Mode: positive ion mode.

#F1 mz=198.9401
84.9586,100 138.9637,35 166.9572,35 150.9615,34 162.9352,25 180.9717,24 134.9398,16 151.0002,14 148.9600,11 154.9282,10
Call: Likely inorganic or metal-containing ion. Confidence 0.80. Retention time: 4.6 min.

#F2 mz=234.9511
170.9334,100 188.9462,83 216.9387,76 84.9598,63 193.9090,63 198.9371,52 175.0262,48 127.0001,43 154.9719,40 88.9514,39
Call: Neutral losses: H2O to 216.9387, CH2O2 to 188.9462, CH2O2 + H2O to 170.9334. Formula: undetermined. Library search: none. Retention time: 4.6 min.

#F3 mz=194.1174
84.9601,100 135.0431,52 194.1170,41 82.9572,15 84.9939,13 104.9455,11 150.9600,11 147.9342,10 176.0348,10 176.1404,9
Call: The ion is C11H16NO2+. A better scan would help confirm this. Some main peaks are unassigned, so the spectrum may be mixed. Retention time: 4.6 min.

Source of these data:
Acquired on: 6545 Q-TOF LC/MS
Run type: blank
Data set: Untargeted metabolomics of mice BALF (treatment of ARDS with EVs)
